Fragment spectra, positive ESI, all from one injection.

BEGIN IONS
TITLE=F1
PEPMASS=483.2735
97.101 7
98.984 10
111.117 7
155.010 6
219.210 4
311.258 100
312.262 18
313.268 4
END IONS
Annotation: Likely the lipid LPG 16:1 (C22H43O9P, [M+H]+). Another ion of the same compound would help confirm this. Elutes at 7.1 min.
Fragment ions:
  97.101 C7H13+
  98.984 H4O4P+
  111.117 C8H15+
  155.010 C3H8O5P+
  219.210 C16H27+
  311.258 C19H35O3+

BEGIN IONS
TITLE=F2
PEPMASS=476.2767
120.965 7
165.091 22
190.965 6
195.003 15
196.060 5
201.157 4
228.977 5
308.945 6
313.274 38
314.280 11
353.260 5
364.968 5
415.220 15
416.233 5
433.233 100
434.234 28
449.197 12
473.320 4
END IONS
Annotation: Tentatively the lipid LPE 16:0 (C21H44NO7P, [M+Na]+). Elutes at 7.1 min.
Fragment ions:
  165.091 C10H13O2+
  195.003 C3H9NaO6P+
  196.060 C9H10NO4+
  313.274 C19H37O3+
  415.220 C19H37NaO6P+
  433.233 C19H39NaO7P+

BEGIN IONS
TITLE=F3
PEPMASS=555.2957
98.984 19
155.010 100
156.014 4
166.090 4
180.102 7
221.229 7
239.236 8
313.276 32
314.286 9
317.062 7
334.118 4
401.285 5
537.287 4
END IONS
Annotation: Likely the lipid LPI 16:0 (C25H49O12P, [M+H-H2O]+). A better scan would help confirm this. Elutes at 6.9 min.
Fragment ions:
  98.984 H4O4P+
  155.010 C3H8O5P+

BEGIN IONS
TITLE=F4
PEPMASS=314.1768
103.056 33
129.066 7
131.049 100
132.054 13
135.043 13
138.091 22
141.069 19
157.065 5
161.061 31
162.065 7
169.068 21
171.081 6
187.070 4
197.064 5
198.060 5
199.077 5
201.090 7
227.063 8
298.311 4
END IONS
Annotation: Ion formula probably C19H24NO3+. A better scan would help confirm this. Elutes at 6.7 min.
Fragment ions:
  131.049 C9H7O+
  138.091 C8H12NO+
  157.065 C11H9O+
  161.061 C10H9O2+
  171.081 C12H11O+
  201.090 C13H13O2+

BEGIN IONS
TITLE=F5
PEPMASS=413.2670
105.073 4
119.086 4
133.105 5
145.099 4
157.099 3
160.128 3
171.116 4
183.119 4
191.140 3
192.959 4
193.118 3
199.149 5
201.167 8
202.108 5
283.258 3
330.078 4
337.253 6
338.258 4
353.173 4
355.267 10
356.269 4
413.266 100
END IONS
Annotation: Likely formula C24H38O4 ([M+Na]+, ion C24H38NaO4+). Elutes at 6.9 min.

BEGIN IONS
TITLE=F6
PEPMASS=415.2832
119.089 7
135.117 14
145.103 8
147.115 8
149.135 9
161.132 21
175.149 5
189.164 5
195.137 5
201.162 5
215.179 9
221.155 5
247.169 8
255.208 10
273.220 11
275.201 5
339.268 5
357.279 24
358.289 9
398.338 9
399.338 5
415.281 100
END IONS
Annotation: The ion is C24H40NaO4+. A better scan would help confirm this. Elutes at 6.8 min.
Fragment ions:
  135.117 C10H15+
  161.132 C12H17+
  175.149 C13H19+
  189.164 C14H21+
  195.137 C12H19O2+
  215.179 C16H23+
  221.155 C14H21O2+
  247.169 C16H23O2+
  275.201 C18H27O2+
  358.289 C24H38O2+•
  415.281 precursor

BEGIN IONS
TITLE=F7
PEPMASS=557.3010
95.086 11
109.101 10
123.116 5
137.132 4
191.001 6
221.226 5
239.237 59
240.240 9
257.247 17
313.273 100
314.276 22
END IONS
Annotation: Tentatively the lipid SQMG 16:0 (C25H48O11S, [M+H]+). Elutes at 7.3 min.
Fragment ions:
  95.086 C7H11+
  109.101 C8H13+
  123.116 C9H15+
  191.001 C6H7O5S+
  221.226 C16H29+
  239.237 C16H31O+
  257.247 C16H33O2+
  313.273 C19H37O3+

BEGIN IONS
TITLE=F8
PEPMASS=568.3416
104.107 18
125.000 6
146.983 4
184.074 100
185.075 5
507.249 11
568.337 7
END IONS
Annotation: Tentatively the lipid LPC 22:6 (C30H50NO7P, [M+H]+). Elutes at 7.0 min.
Fragment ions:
  104.107 C5H14NO+
  125.000 C2H6O4P+
  184.074 C5H15NO4P+
  568.337 precursor

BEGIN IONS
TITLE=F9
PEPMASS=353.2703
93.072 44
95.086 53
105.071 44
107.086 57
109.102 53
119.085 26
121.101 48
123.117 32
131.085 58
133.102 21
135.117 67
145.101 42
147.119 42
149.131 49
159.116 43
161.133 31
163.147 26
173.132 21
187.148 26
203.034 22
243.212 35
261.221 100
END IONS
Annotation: Likely the lipid MG 18:3 (C21H36O4, [M+H]+). Elutes at 6.8 min.
Fragment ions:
  95.086 C7H11+
  105.071 C8H9+
  107.086 C8H11+
  119.085 C9H11+
  121.101 C9H13+
  123.117 C9H15+
  131.085 C10H11+
  133.102 C10H13+
  135.117 C10H15+
  145.101 C11H13+
  159.116 C12H15+
  161.133 C12H17+
  173.132 C13H17+
  187.148 C14H19+
  243.212 C18H27+
  261.221 C18H29O+

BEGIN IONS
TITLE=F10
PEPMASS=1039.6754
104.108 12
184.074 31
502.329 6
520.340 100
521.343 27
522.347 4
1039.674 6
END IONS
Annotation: Ion formula probably C52H101N2O14P2+. Some main peaks are unassigned, so the spectrum may be mixed. Elutes at 6.9 min.

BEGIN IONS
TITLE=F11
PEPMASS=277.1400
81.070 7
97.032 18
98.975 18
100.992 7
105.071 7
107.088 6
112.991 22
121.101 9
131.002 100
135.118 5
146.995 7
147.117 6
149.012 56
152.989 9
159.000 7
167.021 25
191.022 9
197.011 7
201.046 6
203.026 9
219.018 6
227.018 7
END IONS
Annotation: Reads as calcium adduct ion (CaC11H27NO2S+). Elutes at 6.8 min.

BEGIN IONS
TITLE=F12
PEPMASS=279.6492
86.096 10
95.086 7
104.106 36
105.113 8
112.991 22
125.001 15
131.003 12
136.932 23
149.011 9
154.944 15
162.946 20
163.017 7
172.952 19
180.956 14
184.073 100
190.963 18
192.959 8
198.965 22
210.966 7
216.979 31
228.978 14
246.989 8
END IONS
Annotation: Formula: undetermined. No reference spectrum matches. Elutes at 6.9 min.

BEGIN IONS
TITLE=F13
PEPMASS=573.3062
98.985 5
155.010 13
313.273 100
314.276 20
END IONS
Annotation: Likely the lipid LPI 16:0 (C25H49O12P, [M+H]+). Elutes at 6.9 min.
Fragment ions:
  155.010 C3H8O5P+
  313.273 C19H37O3+

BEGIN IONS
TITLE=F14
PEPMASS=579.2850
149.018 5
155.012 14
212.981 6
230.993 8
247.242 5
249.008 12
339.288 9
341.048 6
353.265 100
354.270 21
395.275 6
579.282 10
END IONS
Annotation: Tentatively the lipid SQMG 16:0 (C25H48O11S, [M+Na]+). Elutes at 7.2 min.
Fragment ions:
  247.242 C18H31+
  249.008 C8H9O7S+
  339.288 C19H40NaO3+
  353.265 C19H38NaO4+
  395.275 C21H40NaO5+
  579.282 precursor

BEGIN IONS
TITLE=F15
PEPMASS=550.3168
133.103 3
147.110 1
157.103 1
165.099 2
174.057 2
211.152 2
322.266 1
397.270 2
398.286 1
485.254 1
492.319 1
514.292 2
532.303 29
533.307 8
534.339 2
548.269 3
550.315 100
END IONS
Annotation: Likely formula C31H45NO6 ([M+Na]+, ion C31H45NNaO6+). A better scan would help confirm this. Elutes at 7.2 min.
Fragment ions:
  397.270 C24H38NaO3+
  532.303 C31H43NNaO5+
  550.315 precursor
Ranked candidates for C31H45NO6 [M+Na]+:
  CC(CCC(=O)Nc1ccc(O)c(C(=O)O)c1)C1CCC2C3CCC4CC(O)CCC4(C)C3CC(O)C12C (in silico): 13%
  CC(CCC(=O)Nc1ccc(O)c(C(=O)O)c1)C1CCC2C3C(O)CC4CC(O)CCC4(C)C3CCC12C: 4%
  not listed: 83%

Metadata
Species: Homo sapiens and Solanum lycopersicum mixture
Acquired on: maXis
Material: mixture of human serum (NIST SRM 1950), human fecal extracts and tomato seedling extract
Serum percent: 20
Extract: 70/30 methanol/water, SPE Oasis HLB
Project: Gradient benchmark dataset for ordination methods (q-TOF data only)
